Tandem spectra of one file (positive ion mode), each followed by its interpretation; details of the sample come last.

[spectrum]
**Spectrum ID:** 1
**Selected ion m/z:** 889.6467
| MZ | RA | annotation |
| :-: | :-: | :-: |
| 99.0801 | 5 | C6H11O+ |
| 115.0768 | 14 |  |
| 117.0908 | 100 | C6H13O2+ |
| 118.0945 | 5 |  |
| 135.1014 | 5 | C6H15O3+ |
| 175.1319 | 54 | C9H19O3+ |
| 176.1375 | 11 |  |
| 233.1758 | 40 |  |
| 242.2784 | 5 |  |
| 291.2156 | 34 | C15H31O5+ |
| 349.2586 | 19 | C18H37O6+ |
| 350.2636 | 5 |  |
| 407.2987 | 14 | C21H43O7+ |
| 465.3405 | 10 | C24H49O8+ |
| 523.3848 | 9 | C27H55O9+ |
| 524.3817 | 6 |  |
| 581.4269 | 6 | C30H61O10+ |
| 889.6420 | 24 | C45H93O16+ precursor |
Result: Tentatively CC(O)COC(C)COC(C)COC(C)COC(C)COC(C)COC(C)COC(C)COC(C)COC(C)COC(C)COC(C)COC(C)COC(C)COC(C)CO (C45H92O16, [M+H]+). Likely class: Organooxygen compounds. Estimated probability 0.69. tR 375 s.
Possible structures for C45H92O16 [M+H]+ (probability): CC(O)COC(C)COC(C)COC(C)COC(C)COC(C)COC(C)COC(C)COC(C)COC(C)COC(C)COC(C)COC(C)COC(C)COC(C)CO (69%) | something else (31%)

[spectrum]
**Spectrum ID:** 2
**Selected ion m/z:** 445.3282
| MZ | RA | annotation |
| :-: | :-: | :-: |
| 99.0788 | 6 |  |
| 108.0889 | 7 |  |
| 115.0747 | 6 | C6H11O2+ |
| 117.0906 | 100 | C6H13O2+ |
| 118.0951 | 9 |  |
| 131.0857 | 5 | C10H11+ |
| 135.1032 | 4 |  |
| 146.1101 | 18 |  |
| 175.1343 | 74 | C12H17N+• |
| 176.1358 | 8 |  |
| 193.1484 | 4 |  |
| 233.1754 | 30 | C12H25O4+ |
| 234.1785 | 5 |  |
| 309.2272 | 8 | C15H33O6+ (C8H12N2 lost) |
| 349.2561 | 5 | C18H37O6+ (C5H8N2 lost) |
| 367.2740 | 5 |  |
| 443.3012 | 33 |  |
| 443.3735 | 4 |  |
Result: Tentative composition C23H45N2O6+. A better scan would help confirm this. Estimated probability 0.65. tR 375 s.

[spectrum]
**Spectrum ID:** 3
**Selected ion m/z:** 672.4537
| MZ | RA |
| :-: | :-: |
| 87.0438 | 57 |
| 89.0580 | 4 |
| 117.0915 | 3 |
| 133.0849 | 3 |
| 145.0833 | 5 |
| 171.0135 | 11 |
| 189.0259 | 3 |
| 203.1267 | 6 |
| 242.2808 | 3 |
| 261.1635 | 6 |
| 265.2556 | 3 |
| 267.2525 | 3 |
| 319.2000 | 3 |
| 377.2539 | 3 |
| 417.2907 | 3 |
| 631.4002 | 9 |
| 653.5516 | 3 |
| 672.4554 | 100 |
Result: Low-mass fragments fit 117.0915 C6H13O2+, 87.0438 C4H7O2+. Formula: undetermined. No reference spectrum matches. tR 371 s.

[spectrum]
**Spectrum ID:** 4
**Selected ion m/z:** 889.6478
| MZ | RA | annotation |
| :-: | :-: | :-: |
| 101.0935 | 6 |  |
| 115.0731 | 15 |  |
| 117.0914 | 100 | C6H13O2+ |
| 118.0966 | 12 |  |
| 175.1340 | 43 |  |
| 176.1366 | 10 |  |
| 233.1750 | 32 | C12H25O4+ |
| 291.2144 | 26 | C15H31O5+ |
| 292.2103 | 5 |  |
| 349.2431 | 8 |  |
| 350.2703 | 5 |  |
| 367.2676 | 5 | C18H39O7+ |
| 408.3044 | 6 |  |
| 465.3494 | 9 | C35H45+ |
| 523.3747 | 5 |  |
| 582.4384 | 6 |  |
| 871.6558 | 5 |  |
| 889.6579 | 23 |  |
Result: Tentatively CC(O)COC(C)COC(C)COC(C)COC(C)COC(C)COC(C)COC(C)COC(C)COC(C)COC(C)COC(C)COC(C)COC(C)COC(C)CO (C45H92O16, [M+H]+). A better scan would help confirm this. Estimated probability 0.66. tR 374 s.
Possible structures for C45H92O16 [M+H]+ (probability): CC(O)COC(C)COC(C)COC(C)COC(C)COC(C)COC(C)COC(C)COC(C)COC(C)COC(C)COC(C)COC(C)COC(C)COC(C)CO (66%) | something else (34%)

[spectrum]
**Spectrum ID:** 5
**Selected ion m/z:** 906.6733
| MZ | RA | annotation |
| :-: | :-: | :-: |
| 99.0798 | 2 | C6H11O+ |
| 115.0757 | 3 | C6H11O2+ |
| 117.0910 | 34 | C6H13O2+ |
| 118.0960 | 2 |  |
| 135.1025 | 1 |  |
| 157.1237 | 1 |  |
| 173.1158 | 1 |  |
| 175.1328 | 18 | C9H19O3+ |
| 176.1352 | 2 |  |
| 233.1753 | 10 | C12H25O4+ |
| 234.1757 | 1 |  |
| 242.2802 | 1 |  |
| 291.2167 | 3 | C15H31O5+ |
| 349.2615 | 1 |  |
| 407.3014 | 1 |  |
| 889.6470 | 7 | C45H93O16+ (NH3 lost) |
| 890.6419 | 1 | C44H92NO16+ (CH4 lost) |
| 906.6727 | 100 | C45H96NO16+ precursor |
Result: [M+NH4]+ of C45H92O16, probably CC(O)COC(C)COC(C)COC(C)COC(C)COC(C)COC(C)COC(C)COC(C)COC(C)COC(C)COC(C)COC(C)COC(C)COC(C)CO. Likely class: Organooxygen compounds. Estimated probability 0.73. tR 377 s.
Possible structures for C45H92O16 [M+NH4]+ (probability): CC(O)COC(C)COC(C)COC(C)COC(C)COC(C)COC(C)COC(C)COC(C)COC(C)COC(C)COC(C)COC(C)COC(C)COC(C)CO (73%) | something else (27%)

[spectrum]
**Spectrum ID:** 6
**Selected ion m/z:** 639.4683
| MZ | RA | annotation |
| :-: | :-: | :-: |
| 99.0802 | 54 | C6H11O+ |
| 101.0951 | 7 | C6H13O+ |
| 115.0768 | 5 |  |
| 117.0895 | 9 |  |
| 137.0097 | 6 |  |
| 155.0173 | 6 | C3H7O7+ |
| 157.1224 | 100 | C9H17O2+ |
| 158.1264 | 7 |  |
| 171.0135 | 24 | C3H7O8+ |
| 175.1291 | 6 |  |
| 215.1657 | 41 |  |
| 233.1738 | 9 | C12H25O4+ |
| 242.2875 | 19 |  |
| 243.2844 | 9 |  |
| 251.1836 | 5 | C12H27O5+ |
| 273.2085 | 9 |  |
| 391.3062 | 8 | C21H43O6+ |
| 636.4407 | 17 |  |
Result: Tentative composition C33H67O11+. A better scan would help confirm this. Estimated probability 0.67. tR 371 s.

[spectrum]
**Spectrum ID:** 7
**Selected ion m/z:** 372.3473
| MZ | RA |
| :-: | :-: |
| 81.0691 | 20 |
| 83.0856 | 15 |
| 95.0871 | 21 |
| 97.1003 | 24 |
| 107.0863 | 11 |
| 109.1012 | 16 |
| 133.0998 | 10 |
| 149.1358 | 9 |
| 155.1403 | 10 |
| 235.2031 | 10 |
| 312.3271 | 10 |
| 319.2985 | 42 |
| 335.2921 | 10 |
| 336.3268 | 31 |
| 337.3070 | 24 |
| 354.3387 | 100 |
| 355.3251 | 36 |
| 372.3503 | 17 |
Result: The ion is C22H46NO3+. tR 370 s.

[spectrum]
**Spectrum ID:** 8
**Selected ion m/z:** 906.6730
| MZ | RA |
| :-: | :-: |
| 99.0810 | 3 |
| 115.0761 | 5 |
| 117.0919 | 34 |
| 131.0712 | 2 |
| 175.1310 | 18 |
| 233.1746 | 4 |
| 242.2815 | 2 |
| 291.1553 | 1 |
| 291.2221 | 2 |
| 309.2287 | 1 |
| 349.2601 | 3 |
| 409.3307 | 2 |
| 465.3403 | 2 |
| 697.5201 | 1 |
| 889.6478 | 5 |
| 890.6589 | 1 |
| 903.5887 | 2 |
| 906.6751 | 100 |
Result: The ion is C45H96NO16+. This ion alone may not settle the call. tR 375 s.

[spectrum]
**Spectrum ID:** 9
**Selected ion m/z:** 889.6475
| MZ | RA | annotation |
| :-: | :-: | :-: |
| 99.0801 | 6 | C6H11O+ |
| 115.0748 | 9 | C6H11O2+ |
| 117.0910 | 100 | C6H13O2+ |
| 118.0925 | 5 |  |
| 175.1324 | 84 | C9H19O3+ |
| 176.1366 | 8 |  |
| 233.1744 | 68 | C12H25O4+ |
| 234.1779 | 6 |  |
| 291.2163 | 33 | C15H31O5+ |
| 292.2217 | 7 |  |
| 349.2572 | 20 | C18H37O6+ |
| 350.2619 | 5 |  |
| 407.3002 | 16 | C21H43O7+ |
| 408.3016 | 6 |  |
| 465.3445 | 12 |  |
| 523.3862 | 9 | C27H55O9+ |
| 581.4279 | 5 | C30H61O10+ |
| 889.6447 | 38 | C45H93O16+ precursor |
Result: Tentatively CC(O)COC(C)COC(C)COC(C)COC(C)COC(C)COC(C)COC(C)COC(C)COC(C)COC(C)COC(C)COC(C)COC(C)COC(C)CO (C45H92O16, [M+H]+). Likely class: Organooxygen compounds. Estimated probability 0.70. tR 377 s.
Possible structures for C45H92O16 [M+H]+ (probability): CC(O)COC(C)COC(C)COC(C)COC(C)COC(C)COC(C)COC(C)COC(C)COC(C)COC(C)COC(C)COC(C)COC(C)COC(C)CO (70%) | something else (30%)

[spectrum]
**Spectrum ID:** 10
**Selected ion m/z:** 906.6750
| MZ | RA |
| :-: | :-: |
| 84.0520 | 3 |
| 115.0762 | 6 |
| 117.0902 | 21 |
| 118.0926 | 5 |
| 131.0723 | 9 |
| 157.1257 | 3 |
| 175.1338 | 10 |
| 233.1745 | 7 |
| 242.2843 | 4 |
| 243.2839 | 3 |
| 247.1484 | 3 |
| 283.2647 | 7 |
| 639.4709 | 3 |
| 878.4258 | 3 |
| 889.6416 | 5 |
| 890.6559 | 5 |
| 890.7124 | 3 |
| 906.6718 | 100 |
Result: Tentative composition C45H96NO16+. This ion alone may not settle the call. tR 374 s.

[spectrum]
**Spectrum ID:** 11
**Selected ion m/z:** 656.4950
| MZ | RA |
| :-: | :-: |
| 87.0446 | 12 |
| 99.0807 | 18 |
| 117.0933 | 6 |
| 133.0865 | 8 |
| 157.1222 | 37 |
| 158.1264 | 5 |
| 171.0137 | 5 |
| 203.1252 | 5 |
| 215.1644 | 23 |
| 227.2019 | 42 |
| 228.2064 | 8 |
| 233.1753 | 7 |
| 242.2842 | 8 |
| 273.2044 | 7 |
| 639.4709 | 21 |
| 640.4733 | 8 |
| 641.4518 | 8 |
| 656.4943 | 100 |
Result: Low-mass fragments fit 133.0865 C6H13O3+, 99.0807 C6H11O+, 87.0446 C4H7O2+. Commonly read as 133.0865 (polyethylene glycol unit), though other structures fit. Formula: undetermined. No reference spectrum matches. tR 373 s.

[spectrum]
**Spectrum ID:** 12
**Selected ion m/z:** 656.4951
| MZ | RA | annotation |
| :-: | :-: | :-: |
| 87.0440 | 36 | C4H7O2+ |
| 99.0811 | 15 | C6H11O+ |
| 115.0748 | 3 | C6H11O2+ |
| 117.0911 | 5 | C6H13O2+ |
| 145.0872 | 4 |  |
| 157.1221 | 37 | C9H17O2+ |
| 158.1252 | 4 |  |
| 171.0135 | 5 | C3H7O8+ |
| 203.1264 | 16 | C10H19O4+ |
| 215.1633 | 9 | C12H23O3+ |
| 233.1744 | 7 | C12H25O4+ |
| 242.2831 | 5 | C16H36N+ |
| 273.2027 | 5 |  |
| 389.2898 | 4 |  |
| 639.4701 | 12 | C33H67O11+ (NH3 lost) |
| 640.4742 | 7 |  |
| 653.5298 | 5 |  |
| 656.4935 | 100 | C33H70NO11+ precursor |
Result: Tentative composition C33H70NO11+. This ion alone may not settle the call. Estimated probability 0.81. tR 372 s.

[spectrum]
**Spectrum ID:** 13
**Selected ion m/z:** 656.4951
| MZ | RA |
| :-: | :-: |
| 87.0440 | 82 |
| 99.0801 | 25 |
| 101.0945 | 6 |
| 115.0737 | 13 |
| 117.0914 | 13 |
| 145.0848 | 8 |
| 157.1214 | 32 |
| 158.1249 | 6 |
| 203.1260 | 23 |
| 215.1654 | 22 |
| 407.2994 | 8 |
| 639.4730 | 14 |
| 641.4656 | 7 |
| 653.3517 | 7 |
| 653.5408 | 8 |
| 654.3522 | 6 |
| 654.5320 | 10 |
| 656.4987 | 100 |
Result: Low-mass fragments fit 117.0914 C6H13O2+, 87.0440 C4H7O2+. Formula: undetermined. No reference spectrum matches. tR 371 s.

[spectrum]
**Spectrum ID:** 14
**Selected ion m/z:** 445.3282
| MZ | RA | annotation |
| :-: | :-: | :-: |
| 99.0804 | 16 | C6H11O+ |
| 101.0944 | 7 |  |
| 115.0587 | 7 |  |
| 117.0905 | 100 | C6H13O2+ |
| 118.0898 | 9 |  |
| 137.1089 | 12 |  |
| 146.1116 | 13 |  |
| 151.0223 | 7 |  |
| 163.0878 | 8 |  |
| 166.1299 | 7 |  |
| 171.0139 | 7 |  |
| 175.1324 | 68 | C9H19O3+ |
| 183.0823 | 8 |  |
| 190.1301 | 7 |  |
| 204.1521 | 11 |  |
| 233.1712 | 15 |  |
| 425.3635 | 8 |  |
| 443.2909 | 23 |  |
Result: Likely formula C23H44N2O6 ([M+H]+, ion C23H45N2O6+). A better scan would help confirm this. Estimated probability 0.81. tR 374 s.
Possible structures for C23H44N2O6 [M+H]+ (probability): CCCCCCCCCCCCCCCC(O)CC(=O)NCC(=O)NC(CO)C(=O)O (in silico) (11%) | something else (89%)

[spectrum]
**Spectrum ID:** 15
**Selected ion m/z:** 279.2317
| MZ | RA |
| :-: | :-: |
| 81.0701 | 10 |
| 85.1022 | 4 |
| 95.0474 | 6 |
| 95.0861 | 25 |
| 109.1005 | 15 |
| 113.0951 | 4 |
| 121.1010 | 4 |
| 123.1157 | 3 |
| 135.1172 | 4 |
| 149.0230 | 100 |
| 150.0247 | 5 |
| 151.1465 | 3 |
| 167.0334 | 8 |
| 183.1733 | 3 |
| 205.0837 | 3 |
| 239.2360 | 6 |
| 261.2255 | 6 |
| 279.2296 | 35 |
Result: The ion is C18H31O2+. Some main peaks are unassigned, so the spectrum may be mixed. tR 376 s.

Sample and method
Acquired on: maXis
Study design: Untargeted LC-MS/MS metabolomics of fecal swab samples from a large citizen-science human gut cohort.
Run type: blank
Study: AmericanGut3K dataset
MassIVE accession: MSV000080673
